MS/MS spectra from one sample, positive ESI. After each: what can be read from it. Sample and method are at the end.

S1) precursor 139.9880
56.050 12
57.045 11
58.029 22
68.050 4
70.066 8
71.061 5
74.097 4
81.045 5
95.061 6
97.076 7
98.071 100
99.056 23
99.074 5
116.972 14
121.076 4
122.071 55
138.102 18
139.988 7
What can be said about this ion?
No annotation. It comes off at 4.6 min.

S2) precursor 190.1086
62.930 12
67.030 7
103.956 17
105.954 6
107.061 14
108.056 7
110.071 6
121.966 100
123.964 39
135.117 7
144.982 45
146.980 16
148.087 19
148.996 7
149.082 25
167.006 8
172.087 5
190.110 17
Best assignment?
Tentative composition C9H12N5+. A better scan would help confirm this. Much of the strong signal is not assigned to this ion. It comes off at 4.6 min.

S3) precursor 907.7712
67.055 24 C5H7+
69.070 20 C5H9+
70.974 5 NaO3+
71.086 9 C5H11+
79.055 9 C6H7+
81.070 28 C6H9+
83.086 14 C6H11+
93.070 14 C7H9+
95.086 31 C7H11+
97.101 5 C7H13+
107.086 5 C8H11+
109.101 9 C8H13+
121.101 5 C9H13+
135.117 5 C10H15+
603.525 3
623.494 4
625.513 9
907.773 100 C57H104NaO6+ (precursor)
Best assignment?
C57H104NaO6+; most likely C57H104O6 as [M+Na]+. No structure assigned. It comes off at 4.6 min.

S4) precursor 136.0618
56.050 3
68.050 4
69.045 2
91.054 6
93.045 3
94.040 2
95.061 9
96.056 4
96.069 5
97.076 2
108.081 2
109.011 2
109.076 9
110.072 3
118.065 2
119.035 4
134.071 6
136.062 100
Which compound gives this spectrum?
Composition C5H6N5+; not identified further. It comes off at 4.6 min.

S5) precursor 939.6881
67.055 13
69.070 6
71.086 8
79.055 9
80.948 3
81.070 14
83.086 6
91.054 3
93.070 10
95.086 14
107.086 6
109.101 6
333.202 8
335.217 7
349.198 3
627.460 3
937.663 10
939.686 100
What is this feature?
Small ions: 109.101 C8H13+, 107.086 C8H11+, 95.086 C7H11+, 93.070 C7H9+, 91.054 C7H7+, 83.086 C6H11+, 81.070 C6H9+, 79.055 C6H7+, 71.086 C5H11+, 69.070 C5H9+, 67.055 C5H7+. Possible markers: 91.054 (benzyl or tropylium). It comes off at 4.6 min.

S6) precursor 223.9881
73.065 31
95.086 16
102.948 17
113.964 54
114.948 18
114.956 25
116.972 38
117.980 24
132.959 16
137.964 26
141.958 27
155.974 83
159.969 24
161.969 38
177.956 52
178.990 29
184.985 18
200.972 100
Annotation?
Likely inorganic or metal-containing ion. It comes off at 4.6 min.

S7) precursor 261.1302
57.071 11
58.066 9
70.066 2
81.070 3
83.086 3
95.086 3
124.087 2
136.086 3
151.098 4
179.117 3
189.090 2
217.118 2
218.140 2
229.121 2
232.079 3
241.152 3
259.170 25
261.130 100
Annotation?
Small ions: 151.098 C7H11N4+, 124.087 C6H10N3+, 95.086 C7H11+, 83.086 C6H11+, 81.070 C6H9+, 58.066 C3H8N+, 57.071 C4H9+. It comes off at 4.7 min.

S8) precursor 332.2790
57.071 15 C4H9+
58.066 41
69.070 7 C5H9+
70.984 5
83.086 17 C6H11+
88.022 7
91.054 100 C7H7+
93.070 5 C7H9+
95.086 29 C7H11+
97.065 5 C6H9O+
107.086 20 C8H11+
109.101 15 C8H13+
121.101 17 C9H13+
135.117 47 C10H15+
136.120 5
153.127 16 C10H17O+
191.179 37
240.268 23 C16H34N+ (loss of C2H4O4)
Identity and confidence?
Tentative composition C18H38NO4+. This spectrum alone may not be enough to confirm it. It comes off at 4.7 min.

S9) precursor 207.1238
59.050 22 C3H7O+
73.065 100 C4H9O+
83.061 29 C4H7N2+
88.022 18
97.076 11 C5H9N2+
110.071 10 C5H8N3+ (loss of C5H7NO)
115.964 15
116.053 28
122.071 10 C6H8N3+ (loss of C4H7NO)
124.087 30 C6H10N3+ (loss of C4H5NO)
137.082 12 C6H9N4+ (loss of C4H6O)
148.087 25 C8H10N3+ (loss of C2H5NO)
150.102 10 C8H12N3+ (loss of C2H3NO)
163.097 12 C8H11N4+ (loss of C2H4O)
165.113 59 C8H13N4+ (loss of C2H2O)
166.097 11 C8H12N3O+ (loss of C2H3N)
191.143 17
207.123 24 C10H15N4O+ (precursor)
Best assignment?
Tentative composition C10H15N4O+. It comes off at 4.7 min.

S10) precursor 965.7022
67.055 12 C5H7+
69.070 8 C5H9+
71.086 4 C5H11+
79.055 10 C6H7+
80.948 4
81.070 20 C6H9+
82.990 3 C2H4KO+
83.086 3 C6H11+
85.101 3 C6H13+
91.054 3 C7H7+
93.070 9 C7H9+
95.086 17 C7H11+
105.070 4 C8H9+
107.086 4 C8H11+
109.101 4 C8H13+
349.194 3
963.692 10
965.700 100 C61H98KO6+ (precursor)
What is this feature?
Tentative composition C61H98KO6+. It comes off at 4.7 min.

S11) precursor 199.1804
55.055 6 C4H7+
57.070 8 C4H9+
66.034 9 C4H4N+
69.070 6 C5H9+
70.066 8 C4H8N+
74.097 73 C4H12N+
83.086 8 C6H11+
86.097 8 C5H12N+
91.054 100 C7H7+
92.058 6
100.076 22 C5H10NO+ (loss of C6H13N)
118.040 8
133.063 6
154.159 8 C10H20N+ (loss of CH3NO)
159.066 7
160.074 10
177.008 8
199.180 23 C11H23N2O+ (precursor)
Identity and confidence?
Tentative composition C11H23N2O+. This spectrum alone may not be enough to confirm it. It comes off at 4.7 min.
Candidates for C11H22N2O [M+H]+, with the chance of each: 3-cyclohexyl-1,1-diethylurea, CCN(CC)C(=O)NC1CCCCC1, p=30%; 3-(cyclopentylmethyl)-1,1-diethylurea, CCN(CC)C(=O)NCC1CCCC1, p=4%; not listed, p=66%

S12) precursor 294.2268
55.055 6 C4H7+
57.071 28 C4H9+
58.066 95
59.050 100 C3H7O+
67.055 8 C5H7+
69.070 5 C5H9+
81.070 7 C6H9+
87.044 18 C4H7O2+
89.060 5 C4H9O2+
90.977 27
91.055 6 C7H7+
95.086 14 C7H11+
101.060 30 C5H9O2+
109.101 15 C8H13+
115.112 8 C7H15O+
115.964 8
173.153 6 C10H21O2+
249.127 6
Best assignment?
Tentative composition C14H32NO5+. Another ion of the same compound would help confirm this. It comes off at 4.8 min.

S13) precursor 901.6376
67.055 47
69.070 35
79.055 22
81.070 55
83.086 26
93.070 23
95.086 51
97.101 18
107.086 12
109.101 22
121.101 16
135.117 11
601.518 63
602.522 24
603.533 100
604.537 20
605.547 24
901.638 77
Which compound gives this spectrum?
Small ions: 135.117 C10H15+, 121.101 C9H13+, 109.101 C8H13+, 107.086 C8H11+, 97.101 C7H13+, 95.086 C7H11+, 93.070 C7H9+, 83.086 C6H11+, 81.070 C6H9+, 79.055 C6H7+, 69.070 C5H9+, 67.055 C5H7+. It comes off at 4.8 min.

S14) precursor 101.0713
55.055 6
56.050 12 C3H6N+ (loss of CH3NO)
57.071 6
58.029 4 C2H4NO+ (loss of C2H5N)
58.053 4
58.066 9 C3H8N+ (loss of HNCO)
59.061 100 C2H7N2+ (loss of C2H2O)
60.045 8 C2H6NO+ (loss of C2H3N)
72.081 3
82.065 7
83.086 8
99.055 6
101.071 6 C4H9N2O+ (precursor)
Identity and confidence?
C4H9N2O+; most likely C4H8N2O as [M+H]+. No structure assigned. It comes off at 4.8 min.

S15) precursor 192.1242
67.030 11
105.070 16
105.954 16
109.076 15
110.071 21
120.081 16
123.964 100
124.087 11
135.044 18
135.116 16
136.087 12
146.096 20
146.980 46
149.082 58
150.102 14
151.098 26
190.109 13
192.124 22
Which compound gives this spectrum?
Tentative composition C9H14N5+. It comes off at 4.8 min.

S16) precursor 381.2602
51.068 4
57.070 20 C4H9+
58.903 4
69.070 8 C5H9+
81.070 5 C6H9+
83.086 5 C6H11+
89.060 14
95.086 9 C7H11+
101.059 3 C5H9O2+
102.077 3
171.062 20 C6H12NaO4+
195.121 4
241.021 4
381.261 100 C20H38NaO5+ (precursor)
Best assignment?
Tentative composition C20H38NaO5+. Another ion of the same compound would help confirm this. It comes off at 4.8 min.

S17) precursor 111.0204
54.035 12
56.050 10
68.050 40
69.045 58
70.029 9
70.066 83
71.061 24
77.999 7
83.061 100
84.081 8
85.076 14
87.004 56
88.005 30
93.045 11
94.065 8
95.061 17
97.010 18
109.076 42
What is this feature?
No confident match or formula. It comes off at 4.8 min.

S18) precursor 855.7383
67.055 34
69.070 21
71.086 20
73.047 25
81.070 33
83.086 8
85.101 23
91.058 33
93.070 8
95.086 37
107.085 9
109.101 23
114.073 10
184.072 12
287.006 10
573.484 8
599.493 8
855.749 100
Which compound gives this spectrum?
Small ions: 109.101 C8H13+, 107.085 C8H11+, 95.086 C7H11+, 93.070 C7H9+, 85.101 C6H13+, 83.086 C6H11+, 81.070 C6H9+, 71.086 C5H11+, 69.070 C5H9+, 67.055 C5H7+. It comes off at 4.8 min.

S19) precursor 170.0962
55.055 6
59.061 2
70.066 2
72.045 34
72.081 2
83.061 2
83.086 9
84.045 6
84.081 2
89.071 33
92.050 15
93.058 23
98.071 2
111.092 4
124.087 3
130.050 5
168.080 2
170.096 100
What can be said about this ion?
Composition C12H12N+; not identified further. It comes off at 4.8 min.

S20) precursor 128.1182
56.050 6 C3H6N+ (loss of C3H8N2)
57.071 10 C4H9+ (loss of C2H5N3)
59.061 13 C2H7N2+ (loss of C4H7N)
68.050 6 C4H6N+ (loss of C2H8N2)
70.066 34 C4H8N+ (loss of C2H6N2)
72.081 8 C4H10N+ (loss of C2H4N2)
74.024 6
74.097 9 C4H12N+ (loss of C2H2N2)
81.045 6
82.066 10 C5H8N+ (loss of CH6N2)
84.045 100
84.081 15 C5H10N+ (loss of CH4N2)
85.076 13 C4H9N2+ (loss of C2H5N)
86.060 11
100.076 5
111.092 54 C6H11N2+ (loss of NH3)
126.102 10
128.118 9 C6H14N3+ (precursor)
What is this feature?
Composition C6H14N3+; not identified further. It comes off at 4.9 min.

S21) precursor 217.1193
70.066 61 C4H8N+
80.948 55
93.045 27 C5H5N2+
107.060 39 C6H7N2+
110.071 33 C5H8N3+
124.086 26 C6H10N3+ (loss of C4H3N3)
130.966 44
133.075 31 C8H9N2+ (loss of C2H4N4)
134.071 79 C7H8N3+ (loss of C3H5N3)
135.066 53 C6H7N4+ (loss of C4H6N2)
136.086 42 C7H10N3+ (loss of C3H3N3)
148.086 33 C8H10N3+ (loss of C2H3N3)
149.082 30 C7H9N4+ (loss of C3H4N2)
151.939 28
175.097 80 C9H11N4+ (loss of CH2N2)
176.093 37 C8H10N5+ (loss of C2H3N)
194.017 100
215.126 84
Identity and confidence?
Tentative composition C10H13N6+. It comes off at 4.9 min.

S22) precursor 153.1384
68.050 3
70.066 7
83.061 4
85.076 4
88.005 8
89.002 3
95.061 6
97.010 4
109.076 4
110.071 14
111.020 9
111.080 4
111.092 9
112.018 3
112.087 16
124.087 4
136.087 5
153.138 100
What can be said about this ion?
Composition C9H17N2+; not identified further. A better scan would help confirm this. It comes off at 4.9 min.

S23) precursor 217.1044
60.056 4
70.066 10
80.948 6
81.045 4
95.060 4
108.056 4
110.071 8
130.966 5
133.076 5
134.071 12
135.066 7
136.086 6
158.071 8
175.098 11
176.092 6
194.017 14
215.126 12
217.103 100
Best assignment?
Small ions: 134.071 C7H8N3+, 133.076 C8H9N2+, 108.056 C5H6N3+, 95.060 C5H7N2+, 81.045 C4H5N2+. It comes off at 4.9 min.

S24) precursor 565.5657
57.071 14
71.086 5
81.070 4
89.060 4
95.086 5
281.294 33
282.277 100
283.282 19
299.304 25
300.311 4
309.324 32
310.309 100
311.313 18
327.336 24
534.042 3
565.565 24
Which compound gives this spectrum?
Tentative composition C36H73N2O2+. Another ion of the same compound would help confirm this. It comes off at 4.9 min.

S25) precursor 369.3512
57.071 43 C4H9+
60.081 79
67.055 33 C5H7+
69.070 33 C5H9+
71.086 14 C5H11+
81.070 55 C6H9+
83.086 14 C6H11+
95.086 70 C7H11+
101.060 26
105.070 29 C8H9+
107.086 16 C8H11+
109.101 52 C8H13+
119.086 17 C9H11+
133.101 36 C10H13+
135.117 38 C10H15+
147.116 71 C11H15+
161.132 40 C12H17+
369.350 100 C27H45+ (precursor)
What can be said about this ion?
Composition C27H45+; not identified further. Likely class: Steroids and steroid derivatives. It comes off at 4.9 min.
Candidates, with the chance of each: Cholestan-3-One, CC(C)CCCC(C)C1CCC2C3CCC4CC(=O)CCC4(C)C3CCC12C as [M+H-H2O]+, p=18%; 5-beta-cholestan-3-beta,6-beta-diol, CC(C)CCCC(C)C1CCC2C3CC(O)C4CC(O)CCC4(C)C3CCC12C as [M+H-2H2O]+, p=7%; 5beta-cholestane-3alpha,7alpha-diol, CC(C)CCCC(C)C1CCC2C3C(O)CC4CC(O)CCC4(C)C3CCC12C as [M+H-2H2O]+, p=6%; 5alpha-Hydroxycholesterol, CC(C)CCCC(C)C1CCC2C3CCC4(O)CC(O)CCC4(C)C3CCC12C as [M+H-2H2O]+, p=6%; CC(C)CCCC(C)C1CCC2C3CCC4CC(O)CC(O)C4(C)C3CCC12C as [M+H-2H2O]+, p=5%; not listed, p=58%

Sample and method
Mass spectrometer: Q Exactive Plus
Study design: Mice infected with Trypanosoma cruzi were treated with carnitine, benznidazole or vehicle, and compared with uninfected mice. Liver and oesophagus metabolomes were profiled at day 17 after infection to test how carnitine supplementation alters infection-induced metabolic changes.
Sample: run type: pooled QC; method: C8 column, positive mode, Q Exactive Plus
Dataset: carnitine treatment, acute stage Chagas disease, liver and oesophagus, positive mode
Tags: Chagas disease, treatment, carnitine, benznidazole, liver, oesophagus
